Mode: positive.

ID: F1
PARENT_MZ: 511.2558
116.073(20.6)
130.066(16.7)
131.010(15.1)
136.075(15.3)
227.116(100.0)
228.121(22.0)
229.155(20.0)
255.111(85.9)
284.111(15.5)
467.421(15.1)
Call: Ion C27H35N4O6+, likely [M+H]+ of C27H34N4O6; structure open. A better scan would help confirm this. Eluted at 282 s.
Assigned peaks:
m/z 255.111 C15H15N2O2+
m/z 229.155 C11H21N2O3+
m/z 227.116 C14H15N2O+
m/z 136.075 C8H10NO+
m/z 131.010 C3H3N2O4+
m/z 130.066 C9H8N+

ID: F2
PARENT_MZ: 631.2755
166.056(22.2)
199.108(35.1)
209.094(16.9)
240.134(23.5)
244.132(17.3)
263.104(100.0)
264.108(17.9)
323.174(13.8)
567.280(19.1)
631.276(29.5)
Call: Ion C26H43N6O10S+, likely [M+H]+ of C26H42N6O10S; structure open. A better scan would help confirm this. Eluted at 154 s.
Assigned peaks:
m/z 631.276 C26H43N6O10S+ precursor
m/z 244.132 C15H18NO2+
m/z 240.134 C11H18N3O3+
m/z 199.108 C9H15N2O3+
Possible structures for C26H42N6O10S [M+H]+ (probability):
0.19 CS(=O)CCC(NC(=O)C1CCCN1C(=O)C(CCC(=O)O)NC(=O)C(CCCCN)NC(=O)C1CCC(=O)N1)C(=O)O (in silico)
0.81 none of these

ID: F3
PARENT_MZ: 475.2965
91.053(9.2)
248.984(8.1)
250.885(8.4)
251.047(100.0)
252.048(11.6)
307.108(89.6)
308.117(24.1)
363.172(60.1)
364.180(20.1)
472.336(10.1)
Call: Ion formula probably C28H44O4P+. A better scan would help confirm this. Eluted at 506 s.
Assigned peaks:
m/z 363.172 C20H28O4P+
m/z 307.108 C16H20O4P+
m/z 91.053 C7H7+
Possible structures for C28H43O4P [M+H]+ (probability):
0.21 CC(C)(C)CC(C)(C)c1ccc(OP(=O)(O)Oc2ccc(C(C)(C)CC(C)(C)C)cc2)cc1
0.04 2-hexyldecyl diphenyl phosphate, CCCCCCCCC(CCCCCC)COP(=O)(Oc1ccccc1)Oc1ccccc1
0.04 bis(4-octylphenyl) hydrogen phosphate, CCCCCCCCc1ccc(OP(=O)(O)Oc2ccc(CCCCCCCC)cc2)cc1
0.71 none of these

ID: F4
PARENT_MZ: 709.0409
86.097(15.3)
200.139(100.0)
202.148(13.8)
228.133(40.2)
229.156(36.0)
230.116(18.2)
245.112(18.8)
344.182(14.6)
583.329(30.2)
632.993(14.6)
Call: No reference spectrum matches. Formula: undetermined. By mass alone: 86.097 C5H12N+. Eluted at 278 s.

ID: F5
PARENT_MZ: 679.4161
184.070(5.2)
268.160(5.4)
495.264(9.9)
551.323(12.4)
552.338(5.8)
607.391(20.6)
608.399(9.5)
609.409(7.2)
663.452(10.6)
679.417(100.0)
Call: Ion formula probably C39H60NaO8+. This ion alone may not settle the call. Eluted at 511 s.

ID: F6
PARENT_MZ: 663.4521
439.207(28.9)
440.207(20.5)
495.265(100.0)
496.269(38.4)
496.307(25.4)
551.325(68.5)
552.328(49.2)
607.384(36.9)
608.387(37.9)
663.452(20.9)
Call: [M+H]+ of C42H63O4P; a weak lead is Tris(2,4-di-tert-butylphenyl)phosphate, CC(C)(C)c1ccc(OP(=O)(Oc2ccc(C(C)(C)C)cc2C(C)(C)C)Oc2ccc(C(C)(C)C)cc2C(C)(C)C)c(C(C)(C)C)c1 or something close to it. Eluted at 509 s.

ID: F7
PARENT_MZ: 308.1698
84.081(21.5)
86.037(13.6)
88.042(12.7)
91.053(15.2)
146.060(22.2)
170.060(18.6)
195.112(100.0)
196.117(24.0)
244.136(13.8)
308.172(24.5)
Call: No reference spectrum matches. Formula: undetermined. By mass alone: 84.081 C5H10N+. Eluted at 154 s.

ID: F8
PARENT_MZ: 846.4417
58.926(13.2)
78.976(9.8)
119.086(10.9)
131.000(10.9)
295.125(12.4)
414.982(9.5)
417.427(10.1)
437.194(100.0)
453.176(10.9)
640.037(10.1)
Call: Ion formula probably C48H64NO12+. This ion alone may not settle the call. Eluted at 372 s.
Assigned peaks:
m/z 453.176 C22H29O10+
m/z 437.194 C26H29O6+
m/z 119.086 C9H11+

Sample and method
Organism listed for the study: Homo sapiens
Instrument: maXis
Preparation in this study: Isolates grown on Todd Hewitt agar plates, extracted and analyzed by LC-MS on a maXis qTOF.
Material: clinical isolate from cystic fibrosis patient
Medium: Todd Hewitt agar
Data set: CF Strains Todd Hewitt Agar
Keywords: Cystic fibrosis, bacterial isolates
Repository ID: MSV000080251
